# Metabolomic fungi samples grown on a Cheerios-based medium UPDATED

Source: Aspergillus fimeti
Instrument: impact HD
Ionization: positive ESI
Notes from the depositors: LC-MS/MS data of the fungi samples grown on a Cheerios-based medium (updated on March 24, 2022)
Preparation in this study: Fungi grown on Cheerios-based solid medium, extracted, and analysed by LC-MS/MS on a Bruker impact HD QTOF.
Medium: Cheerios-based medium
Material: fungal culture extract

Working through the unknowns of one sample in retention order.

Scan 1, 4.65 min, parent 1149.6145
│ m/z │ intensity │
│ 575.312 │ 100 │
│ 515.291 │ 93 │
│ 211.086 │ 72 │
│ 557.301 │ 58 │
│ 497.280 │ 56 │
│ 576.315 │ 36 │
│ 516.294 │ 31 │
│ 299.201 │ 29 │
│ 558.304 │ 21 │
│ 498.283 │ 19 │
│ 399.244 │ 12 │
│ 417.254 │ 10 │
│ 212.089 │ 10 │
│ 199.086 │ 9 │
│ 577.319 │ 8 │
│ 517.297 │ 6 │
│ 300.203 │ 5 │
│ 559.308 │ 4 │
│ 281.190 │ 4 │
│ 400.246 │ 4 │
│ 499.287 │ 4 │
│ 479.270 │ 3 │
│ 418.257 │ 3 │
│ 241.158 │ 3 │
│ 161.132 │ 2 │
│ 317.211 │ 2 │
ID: The ion is C68H85N4O12+.
Fragment ions: 399.244 C15H35N4O8+; 299.201 C20H27O2+; 211.086 C13H11N2O+; 199.086 C12H11N2O+

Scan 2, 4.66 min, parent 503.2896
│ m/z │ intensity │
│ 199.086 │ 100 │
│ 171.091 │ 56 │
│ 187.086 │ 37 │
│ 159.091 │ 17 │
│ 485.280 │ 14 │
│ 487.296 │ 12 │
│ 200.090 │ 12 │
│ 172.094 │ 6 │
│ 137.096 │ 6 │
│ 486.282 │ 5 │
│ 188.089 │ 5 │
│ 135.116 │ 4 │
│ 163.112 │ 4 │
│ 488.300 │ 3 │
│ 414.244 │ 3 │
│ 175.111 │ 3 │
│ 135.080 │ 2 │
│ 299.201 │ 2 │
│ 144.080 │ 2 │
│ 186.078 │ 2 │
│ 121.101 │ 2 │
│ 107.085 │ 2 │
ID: Ion formula probably C31H39N2O4+.
Fragment ions: 485.280 C31H37N2O3+ loss of H2O; 199.086 C12H11N2O+; 187.086 C11H11N2O+; 171.091 C11H11N2+; 159.091 C10H11N2+; 137.096 C9H13O+; 135.116 C10H15+

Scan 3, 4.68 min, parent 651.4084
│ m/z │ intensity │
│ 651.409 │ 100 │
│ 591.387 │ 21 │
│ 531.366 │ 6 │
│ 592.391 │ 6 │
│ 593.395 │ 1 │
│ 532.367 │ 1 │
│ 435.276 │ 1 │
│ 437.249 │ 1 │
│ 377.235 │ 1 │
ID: C34H60NaO10+; most likely C34H60O10 as [M+Na]+. No structure assigned.
Fragment ions: 651.409 precursor; 437.249 C22H38NaO7+

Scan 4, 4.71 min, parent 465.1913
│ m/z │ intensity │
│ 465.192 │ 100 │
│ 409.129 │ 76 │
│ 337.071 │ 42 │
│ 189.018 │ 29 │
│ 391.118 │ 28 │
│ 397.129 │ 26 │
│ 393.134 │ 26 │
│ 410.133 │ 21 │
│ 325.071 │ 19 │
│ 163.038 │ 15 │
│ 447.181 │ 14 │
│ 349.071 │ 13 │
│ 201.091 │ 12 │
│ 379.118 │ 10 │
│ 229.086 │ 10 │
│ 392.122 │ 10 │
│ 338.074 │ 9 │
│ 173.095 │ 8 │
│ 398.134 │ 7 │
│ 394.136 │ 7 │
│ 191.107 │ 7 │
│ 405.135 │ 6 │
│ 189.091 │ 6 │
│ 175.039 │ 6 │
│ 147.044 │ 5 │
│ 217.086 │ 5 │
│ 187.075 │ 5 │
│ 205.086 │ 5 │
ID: No confident match or formula.

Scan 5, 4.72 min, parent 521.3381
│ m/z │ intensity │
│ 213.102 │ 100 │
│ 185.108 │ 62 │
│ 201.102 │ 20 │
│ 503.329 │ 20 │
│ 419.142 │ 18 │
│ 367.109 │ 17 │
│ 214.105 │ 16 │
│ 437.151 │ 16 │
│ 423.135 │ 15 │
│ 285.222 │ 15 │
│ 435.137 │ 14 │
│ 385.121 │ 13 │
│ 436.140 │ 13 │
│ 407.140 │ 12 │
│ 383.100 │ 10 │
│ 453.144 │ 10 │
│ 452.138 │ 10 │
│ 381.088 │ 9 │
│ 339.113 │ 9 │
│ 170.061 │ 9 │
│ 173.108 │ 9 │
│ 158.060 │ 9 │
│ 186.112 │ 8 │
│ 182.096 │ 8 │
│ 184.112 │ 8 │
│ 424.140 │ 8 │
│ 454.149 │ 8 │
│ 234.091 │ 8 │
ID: No annotation.

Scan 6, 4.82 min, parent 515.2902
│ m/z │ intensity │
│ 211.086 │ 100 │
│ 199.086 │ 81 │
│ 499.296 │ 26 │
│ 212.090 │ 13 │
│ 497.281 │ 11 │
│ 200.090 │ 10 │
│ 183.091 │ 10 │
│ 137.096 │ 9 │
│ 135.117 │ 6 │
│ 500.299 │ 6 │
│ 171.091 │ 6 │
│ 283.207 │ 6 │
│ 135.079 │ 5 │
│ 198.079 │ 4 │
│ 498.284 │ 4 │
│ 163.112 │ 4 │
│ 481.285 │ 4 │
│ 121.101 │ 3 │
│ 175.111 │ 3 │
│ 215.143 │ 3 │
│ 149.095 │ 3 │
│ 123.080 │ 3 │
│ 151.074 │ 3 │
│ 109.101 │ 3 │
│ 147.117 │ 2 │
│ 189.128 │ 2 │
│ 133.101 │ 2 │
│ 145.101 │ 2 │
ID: C32H39N2O4+; most likely C32H38N2O4 as [M+H]+. No structure assigned.
Fragment ions: 497.281 C32H37N2O3+ loss of H2O; 211.086 C13H11N2O+; 199.086 C12H11N2O+; 183.091 C12H11N2+; 171.091 C11H11N2+; 137.096 C9H13O+; 135.117 C10H15+; 135.079 C9H11O+

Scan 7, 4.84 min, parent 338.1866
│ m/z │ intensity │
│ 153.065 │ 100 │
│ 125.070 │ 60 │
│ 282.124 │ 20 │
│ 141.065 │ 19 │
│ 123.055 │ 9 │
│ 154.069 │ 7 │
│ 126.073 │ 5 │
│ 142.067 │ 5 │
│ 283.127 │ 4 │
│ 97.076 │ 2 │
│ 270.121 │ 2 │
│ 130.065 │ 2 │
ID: C20H24N3O2+; most likely C20H23N3O2 as [M+H]+. No structure assigned.
Ranked candidates for C20H23N3O2 [M+H]+: Astepyrazinol A, COc1nc(C)c(=O)[nH]c1Cc1c[nH]c2c(CC=C(C)C)cccc12 0.50; none of these 0.50
Fragment ions: 282.124 C16H16N3O2+ loss of C4H8; 153.065 C7H9N2O2+ loss of C13H15N; 141.065 C6H9N2O2+ loss of C14H15N; 125.070 C6H9N2O+; 123.055 C6H7N2O+

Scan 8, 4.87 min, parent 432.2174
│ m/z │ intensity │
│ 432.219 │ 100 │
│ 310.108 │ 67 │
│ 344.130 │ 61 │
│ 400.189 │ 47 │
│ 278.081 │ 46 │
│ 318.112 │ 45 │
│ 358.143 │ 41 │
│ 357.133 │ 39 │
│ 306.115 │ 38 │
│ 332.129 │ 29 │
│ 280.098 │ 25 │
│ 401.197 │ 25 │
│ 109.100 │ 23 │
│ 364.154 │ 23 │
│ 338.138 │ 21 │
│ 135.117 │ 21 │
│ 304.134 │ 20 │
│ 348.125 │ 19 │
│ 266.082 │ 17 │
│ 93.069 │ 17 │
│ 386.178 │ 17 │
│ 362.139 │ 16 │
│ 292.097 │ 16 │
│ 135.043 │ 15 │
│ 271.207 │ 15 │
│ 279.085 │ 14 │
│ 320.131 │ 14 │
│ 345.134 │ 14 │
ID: Precursor loses C5H8 to 364.154. Fragments with one fitting formula: 135.117 C10H15+, 109.100 C8H13+, 93.069 C7H9+.

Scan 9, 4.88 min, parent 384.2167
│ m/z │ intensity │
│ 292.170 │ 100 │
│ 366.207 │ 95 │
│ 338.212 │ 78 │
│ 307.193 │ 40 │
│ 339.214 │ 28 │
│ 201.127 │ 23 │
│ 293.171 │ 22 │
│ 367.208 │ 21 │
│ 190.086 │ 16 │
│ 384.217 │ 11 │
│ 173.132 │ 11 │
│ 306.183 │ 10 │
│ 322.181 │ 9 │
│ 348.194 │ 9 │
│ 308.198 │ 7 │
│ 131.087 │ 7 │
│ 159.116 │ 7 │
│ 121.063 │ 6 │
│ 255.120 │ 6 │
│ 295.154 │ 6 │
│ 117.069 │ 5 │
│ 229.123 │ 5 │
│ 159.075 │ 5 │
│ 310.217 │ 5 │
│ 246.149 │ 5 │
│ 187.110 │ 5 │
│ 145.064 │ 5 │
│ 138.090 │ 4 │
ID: Ion formula probably C23H30NO4+.
Fragment ions: 384.217 precursor; 366.207 C23H28NO3+ loss of H2O; 348.194 C23H26NO2+ loss of 2 H2O; 307.193 C21H25NO+•; 292.170 C20H22NO+ loss of C3H8O3; 246.149 C15H20NO2+ loss of C8H10O2; 229.123 C15H17O2+ loss of C8H13NO2; 201.127 C14H17O+ loss of C9H13NO3; 190.086 C11H12NO2+ loss of C12H18O2; 173.132 C13H17+; 159.116 C12H15+; 145.064 C10H9O+; 117.069 C9H9+

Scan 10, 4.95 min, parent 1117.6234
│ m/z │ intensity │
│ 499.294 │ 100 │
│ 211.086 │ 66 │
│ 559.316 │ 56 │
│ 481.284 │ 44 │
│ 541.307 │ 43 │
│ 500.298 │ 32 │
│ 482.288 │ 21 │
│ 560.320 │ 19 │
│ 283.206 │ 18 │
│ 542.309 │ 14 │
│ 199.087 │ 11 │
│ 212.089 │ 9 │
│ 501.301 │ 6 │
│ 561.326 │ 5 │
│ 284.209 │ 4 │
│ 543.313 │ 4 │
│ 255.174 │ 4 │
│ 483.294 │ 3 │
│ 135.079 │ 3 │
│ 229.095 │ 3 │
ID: Ion formula probably C68H85N4O10+. Another ion of the same compound would help confirm this.
Fragment ions: 499.294 C32H39N2O3+; 283.206 C20H27O+; 211.086 C13H11N2O+; 199.087 C12H11N2O+

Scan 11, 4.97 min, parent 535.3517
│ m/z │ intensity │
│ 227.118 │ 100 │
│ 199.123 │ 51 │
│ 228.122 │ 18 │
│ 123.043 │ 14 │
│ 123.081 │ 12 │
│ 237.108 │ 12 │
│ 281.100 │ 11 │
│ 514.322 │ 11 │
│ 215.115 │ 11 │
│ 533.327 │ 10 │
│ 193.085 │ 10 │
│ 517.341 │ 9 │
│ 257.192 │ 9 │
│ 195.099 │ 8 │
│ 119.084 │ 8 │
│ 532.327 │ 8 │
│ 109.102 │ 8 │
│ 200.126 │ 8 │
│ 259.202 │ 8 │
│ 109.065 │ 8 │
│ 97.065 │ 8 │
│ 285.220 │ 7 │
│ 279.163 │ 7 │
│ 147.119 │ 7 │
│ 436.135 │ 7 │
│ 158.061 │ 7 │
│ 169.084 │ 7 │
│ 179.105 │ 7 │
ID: Fragments with one fitting formula: 109.065 C7H9O+, 97.065 C6H9O+.

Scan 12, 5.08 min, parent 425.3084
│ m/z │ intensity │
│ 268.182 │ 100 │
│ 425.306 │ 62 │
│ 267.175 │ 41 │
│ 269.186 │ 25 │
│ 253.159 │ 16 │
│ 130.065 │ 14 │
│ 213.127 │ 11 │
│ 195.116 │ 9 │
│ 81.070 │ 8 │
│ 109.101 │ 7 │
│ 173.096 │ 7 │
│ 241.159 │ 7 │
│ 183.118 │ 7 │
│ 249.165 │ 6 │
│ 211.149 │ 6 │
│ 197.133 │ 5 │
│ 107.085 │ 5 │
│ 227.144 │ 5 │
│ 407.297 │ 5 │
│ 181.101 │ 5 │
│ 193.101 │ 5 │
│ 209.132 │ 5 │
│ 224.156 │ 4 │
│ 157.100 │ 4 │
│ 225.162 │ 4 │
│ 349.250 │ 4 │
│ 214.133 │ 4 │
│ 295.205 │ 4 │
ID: Fragments with one fitting formula: 130.065 C9H8N+, 109.101 C8H13+, 107.085 C8H11+, 81.070 C6H9+.

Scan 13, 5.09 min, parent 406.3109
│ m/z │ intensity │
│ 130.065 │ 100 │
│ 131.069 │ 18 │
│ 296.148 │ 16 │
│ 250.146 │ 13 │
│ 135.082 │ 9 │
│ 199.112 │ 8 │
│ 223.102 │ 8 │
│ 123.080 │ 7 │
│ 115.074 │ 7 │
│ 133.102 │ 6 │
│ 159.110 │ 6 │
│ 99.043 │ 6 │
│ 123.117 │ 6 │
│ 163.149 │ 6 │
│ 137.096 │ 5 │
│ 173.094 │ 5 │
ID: Tentative formulas, best first: C28H40NO+ 0.47. Fragments with one fitting formula: 137.096 C9H13O+, 130.065 C9H8N+, 123.117 C9H15+, 123.080 C8H11O+.

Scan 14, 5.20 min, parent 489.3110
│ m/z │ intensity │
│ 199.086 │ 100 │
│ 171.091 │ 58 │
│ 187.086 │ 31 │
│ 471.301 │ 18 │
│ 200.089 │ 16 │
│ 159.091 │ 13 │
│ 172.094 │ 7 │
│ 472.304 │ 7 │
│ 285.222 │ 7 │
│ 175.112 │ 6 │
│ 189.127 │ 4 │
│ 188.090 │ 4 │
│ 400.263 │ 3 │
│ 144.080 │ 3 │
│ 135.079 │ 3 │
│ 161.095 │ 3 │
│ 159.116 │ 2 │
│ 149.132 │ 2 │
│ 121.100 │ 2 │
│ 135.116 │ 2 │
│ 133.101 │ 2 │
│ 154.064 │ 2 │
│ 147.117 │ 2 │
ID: Ion formula probably C31H41N2O3+.
Fragment ions: 471.301 C31H39N2O2+ loss of H2O; 199.086 C12H11N2O+; 187.086 C11H11N2O+; 175.112 C12H15O+; 171.091 C11H11N2+; 159.091 C10H11N2+

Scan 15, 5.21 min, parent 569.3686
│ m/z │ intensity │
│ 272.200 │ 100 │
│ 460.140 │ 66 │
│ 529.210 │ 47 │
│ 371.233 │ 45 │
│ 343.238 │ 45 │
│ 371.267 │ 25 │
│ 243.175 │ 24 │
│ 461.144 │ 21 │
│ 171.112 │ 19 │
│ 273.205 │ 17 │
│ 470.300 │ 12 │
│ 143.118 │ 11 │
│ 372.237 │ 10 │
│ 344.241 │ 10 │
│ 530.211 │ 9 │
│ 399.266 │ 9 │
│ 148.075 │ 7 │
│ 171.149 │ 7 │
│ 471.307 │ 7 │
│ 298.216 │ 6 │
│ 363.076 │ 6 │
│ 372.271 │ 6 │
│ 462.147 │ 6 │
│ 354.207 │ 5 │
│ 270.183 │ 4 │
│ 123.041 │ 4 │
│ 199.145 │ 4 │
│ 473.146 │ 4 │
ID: Fragments with one fitting formula: 171.149 C9H19N2O+, 171.112 C8H15N2O2+, 143.118 C7H15N2O+.

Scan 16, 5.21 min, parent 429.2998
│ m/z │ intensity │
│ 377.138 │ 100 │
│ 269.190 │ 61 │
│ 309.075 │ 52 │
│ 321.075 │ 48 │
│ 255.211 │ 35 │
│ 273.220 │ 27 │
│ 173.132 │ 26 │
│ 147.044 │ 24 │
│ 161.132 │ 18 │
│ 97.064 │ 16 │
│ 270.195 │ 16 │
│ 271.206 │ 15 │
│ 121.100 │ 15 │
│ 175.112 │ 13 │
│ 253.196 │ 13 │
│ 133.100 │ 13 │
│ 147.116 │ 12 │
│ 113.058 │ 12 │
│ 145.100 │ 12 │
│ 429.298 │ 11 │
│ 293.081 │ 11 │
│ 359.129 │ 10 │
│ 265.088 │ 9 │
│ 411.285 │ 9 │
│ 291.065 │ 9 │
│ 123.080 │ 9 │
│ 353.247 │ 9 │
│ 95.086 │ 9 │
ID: The ion is C27H41O4+.

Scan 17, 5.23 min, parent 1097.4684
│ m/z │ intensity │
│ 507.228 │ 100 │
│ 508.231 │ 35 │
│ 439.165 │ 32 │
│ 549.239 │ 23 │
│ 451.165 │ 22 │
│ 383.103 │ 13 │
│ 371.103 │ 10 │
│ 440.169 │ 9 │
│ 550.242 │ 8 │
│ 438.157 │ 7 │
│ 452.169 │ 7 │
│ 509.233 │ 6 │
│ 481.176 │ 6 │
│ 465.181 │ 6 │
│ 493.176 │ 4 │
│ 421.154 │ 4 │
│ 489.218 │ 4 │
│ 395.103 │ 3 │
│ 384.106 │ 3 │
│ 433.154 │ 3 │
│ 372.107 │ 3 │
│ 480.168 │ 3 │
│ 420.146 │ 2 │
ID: Ion formula probably C68H65N4O10+. Another ion of the same compound would help confirm this.
Fragment ions: 507.228 C32H31N2O4+; 493.176 C30H25N2O5+; 481.176 C29H25N2O5+; 465.181 C29H25N2O4+; 451.165 C28H23N2O4+; 439.165 C27H23N2O4+; 383.103 C23H15N2O4+; 371.103 C22H15N2O4+

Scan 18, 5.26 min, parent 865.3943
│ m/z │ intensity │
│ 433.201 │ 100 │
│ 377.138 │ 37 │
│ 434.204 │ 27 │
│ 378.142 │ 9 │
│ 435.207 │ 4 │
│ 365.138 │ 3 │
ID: C54H57O10+; most likely C27H28O5 as [2M+H]+. No structure assigned. Another ion of the same compound would help confirm this.
Fragment ions: 433.201 C27H29O5+; 377.138 C23H21O5+

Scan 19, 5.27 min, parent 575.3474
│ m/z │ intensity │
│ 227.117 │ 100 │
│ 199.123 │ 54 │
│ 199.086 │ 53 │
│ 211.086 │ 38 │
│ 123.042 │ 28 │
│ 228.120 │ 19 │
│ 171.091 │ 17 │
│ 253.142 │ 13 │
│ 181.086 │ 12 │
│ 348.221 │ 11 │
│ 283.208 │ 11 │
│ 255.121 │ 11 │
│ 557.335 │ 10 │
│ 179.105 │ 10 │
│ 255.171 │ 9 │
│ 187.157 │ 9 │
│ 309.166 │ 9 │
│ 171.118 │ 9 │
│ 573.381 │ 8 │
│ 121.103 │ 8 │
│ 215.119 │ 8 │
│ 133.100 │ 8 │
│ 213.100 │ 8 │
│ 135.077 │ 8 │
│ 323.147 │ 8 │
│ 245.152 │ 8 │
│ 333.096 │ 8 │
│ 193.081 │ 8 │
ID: Precursor loses H2O to 557.335. Fragments with one fitting formula: 171.091 C11H11N2+.
